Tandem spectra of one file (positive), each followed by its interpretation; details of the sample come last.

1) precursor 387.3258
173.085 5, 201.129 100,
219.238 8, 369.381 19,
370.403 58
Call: Tentative composition C24H44NaO2+. This ion alone may not settle the call. Retention 40.4 min.

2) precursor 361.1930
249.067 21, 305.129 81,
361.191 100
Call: C21H30O3P+; most likely C21H29O3P as [M+H]+. No structure assigned. Likely class: Benzene and substituted derivatives. (p = 0.70). Retention 39.7 min.
Chance of each structure for C21H29O3P [M+H]+: CC(C)(C)c1ccc(OP(C)(=O)Oc2ccc(C(C)(C)C)cc2)cc1 0.20; CC(C)(C)c1ccccc1OP(C)(=O)Oc1ccccc1C(C)(C)C (in silico) 0.04; not listed 0.76
Peaks: 361.191 C21H30O3P+ (precursor); 305.129 C17H22O3P+; 249.067 C13H14O3P+

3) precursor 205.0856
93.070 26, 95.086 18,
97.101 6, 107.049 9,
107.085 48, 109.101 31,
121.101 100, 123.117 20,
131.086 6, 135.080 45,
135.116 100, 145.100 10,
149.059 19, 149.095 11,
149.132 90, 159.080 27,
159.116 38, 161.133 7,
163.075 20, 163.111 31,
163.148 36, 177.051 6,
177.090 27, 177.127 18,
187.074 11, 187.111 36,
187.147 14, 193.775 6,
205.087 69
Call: Ion formula C12H13O3+; adduct and structure open. Retention 40.7 min.

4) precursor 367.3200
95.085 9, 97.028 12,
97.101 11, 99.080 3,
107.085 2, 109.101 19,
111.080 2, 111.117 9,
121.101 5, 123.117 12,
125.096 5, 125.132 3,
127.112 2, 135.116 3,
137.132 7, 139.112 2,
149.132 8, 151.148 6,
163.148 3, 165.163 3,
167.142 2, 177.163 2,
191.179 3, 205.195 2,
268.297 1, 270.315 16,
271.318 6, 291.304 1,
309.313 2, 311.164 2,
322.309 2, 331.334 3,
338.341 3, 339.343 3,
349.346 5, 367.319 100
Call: Low-mass fragments fit 165.163 C12H21+, 163.148 C12H19+, 151.148 C11H19+, 149.132 C11H17+, 137.132 C10H17+, 135.116 C10H15+, 125.132 C9H17+, 123.117 C9H15+, 121.101 C9H13+, 111.117 C8H15+, 109.101 C8H13+, 107.085 C8H11+, 97.101 C7H13+, 95.085 C7H11+. Retention 39.2 min.

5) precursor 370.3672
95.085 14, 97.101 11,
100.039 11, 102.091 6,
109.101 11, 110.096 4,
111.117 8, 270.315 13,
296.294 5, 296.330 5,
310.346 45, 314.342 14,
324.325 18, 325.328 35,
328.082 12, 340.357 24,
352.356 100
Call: Ion formula C23H48NO2+; adduct and structure open. This scan alone may not settle the call. (p = 0.93). Retention 39.5 min.
Peaks: 352.356 C23H46NO+; 340.357 C22H46NO+; 324.325 C21H42NO+; 314.342 C20H44NO+; 310.346 C21H44N+; 296.330 C20H42N+; 296.294 C19H38NO+; 270.315 C18H40N+; 111.117 C8H15+; 110.096 C7H12N+; 109.101 C8H13+; 102.091 C5H12NO+; 97.101 C7H13+; 95.085 C7H11+

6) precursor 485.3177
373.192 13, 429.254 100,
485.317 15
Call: Tentative composition C30H46O3P+. Likely class: Benzene and substituted derivatives. (p = 0.60). Retention 39.3 min.
Peaks: 485.317 C30H46O3P+ (precursor); 429.254 C26H38O3P+; 373.192 C22H30O3P+

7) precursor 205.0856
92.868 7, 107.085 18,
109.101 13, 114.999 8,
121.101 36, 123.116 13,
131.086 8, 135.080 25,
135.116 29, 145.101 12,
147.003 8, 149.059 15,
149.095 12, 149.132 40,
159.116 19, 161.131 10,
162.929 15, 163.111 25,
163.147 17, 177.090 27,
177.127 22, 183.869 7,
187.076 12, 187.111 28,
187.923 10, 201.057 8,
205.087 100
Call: Ion formula C12H13O3+; adduct and structure open. Retention 39.6 min.

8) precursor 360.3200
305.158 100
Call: Ion formula C22H43NNaO+; adduct and structure open. This ion alone may not settle the call. Much of the strong signal is not assigned to this ion. Retention 40.6 min.

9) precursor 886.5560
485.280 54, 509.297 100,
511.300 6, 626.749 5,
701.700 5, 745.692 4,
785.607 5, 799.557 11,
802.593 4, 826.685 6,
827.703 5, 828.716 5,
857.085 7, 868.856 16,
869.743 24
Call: Tentative composition C50H81NO10P+. This ion alone may not settle the call. Retention 41.3 min.

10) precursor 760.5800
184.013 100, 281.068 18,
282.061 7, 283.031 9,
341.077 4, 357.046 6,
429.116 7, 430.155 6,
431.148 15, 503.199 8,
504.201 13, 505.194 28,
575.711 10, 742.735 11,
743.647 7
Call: Tentative composition C42H83NO8P+. (p = 0.58). Retention 40.5 min.

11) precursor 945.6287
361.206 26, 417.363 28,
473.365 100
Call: Tentative composition C58H91O6P2+. This ion alone may not settle the call. (p = 0.64). Retention 40.4 min.

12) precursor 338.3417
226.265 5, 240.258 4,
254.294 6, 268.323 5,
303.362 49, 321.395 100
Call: Ion formula C22H44NO+; adduct and structure open. This scan alone may not settle the call. Much of the strong signal is not assigned to this ion. Retention 40.3 min.

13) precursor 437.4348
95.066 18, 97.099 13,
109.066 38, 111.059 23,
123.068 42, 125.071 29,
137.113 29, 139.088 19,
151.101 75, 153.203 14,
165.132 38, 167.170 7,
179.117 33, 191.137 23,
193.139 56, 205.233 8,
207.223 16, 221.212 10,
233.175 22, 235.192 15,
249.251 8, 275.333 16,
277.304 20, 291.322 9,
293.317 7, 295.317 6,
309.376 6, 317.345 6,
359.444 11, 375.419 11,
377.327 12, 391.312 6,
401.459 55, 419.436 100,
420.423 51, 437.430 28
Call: Tentative composition C29H57O2+. This scan alone may not settle the call. Much of the strong signal is not assigned to this ion. Retention 40.4 min.

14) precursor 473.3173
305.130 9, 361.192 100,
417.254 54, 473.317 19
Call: C29H46O3P+; most likely C29H45O3P as [M+H]+. No structure assigned. Likely class: Benzene and substituted derivatives. (p = 0.70). Retention 40.8 min.
Chance of each structure for C29H45O3P [M+H]+: CC(C)(C)c1ccc(OP(C)(=O)Oc2ccc(C(C)(C)C)cc2C(C)(C)C)c(C(C)(C)C)c1 0.30; bis(2,4-ditert-butylphenyl) methyl phosphite, COP(Oc1ccc(C(C)(C)C)cc1C(C)(C)C)Oc1ccc(C(C)(C)C)cc1C(C)(C)C 0.11; Cc1cc(C(C)(C)C)c(OP(O)Oc2ccc(C(C)(C)C)cc2C(C)(C)C)c(C(C)(C)C)c1 0.04; Cc1cc(C(C)(C)C)cc(C(C)(C)C)c1OP(O)Oc1ccc(C(C)(C)C)cc1C(C)(C)C 0.03; not listed 0.52
Peaks: 473.317 C29H46O3P+ (precursor); 417.254 C25H38O3P+; 361.192 C21H30O3P+; 305.130 C17H22O3P+

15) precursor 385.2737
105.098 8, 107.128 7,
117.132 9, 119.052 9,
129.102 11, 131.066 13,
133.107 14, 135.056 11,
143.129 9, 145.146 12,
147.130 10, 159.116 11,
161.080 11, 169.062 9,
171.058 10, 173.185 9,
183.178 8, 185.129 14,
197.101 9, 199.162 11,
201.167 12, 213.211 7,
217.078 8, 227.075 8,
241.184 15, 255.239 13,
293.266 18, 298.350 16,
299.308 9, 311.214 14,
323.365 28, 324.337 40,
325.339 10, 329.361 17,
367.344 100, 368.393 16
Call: Low-mass fragments fit 159.116 C12H15+, 145.146 C6H17N4+. Retention 39.3 min.

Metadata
Source: Homo sapiens
MS platform: LTQ Orbitrap Velos
Run details: material: primary lung fibroblasts; treatment: mock infection (control); method: lipidomics LC-MS/MS, HSST3 column, positive mode; time: 12 h
Data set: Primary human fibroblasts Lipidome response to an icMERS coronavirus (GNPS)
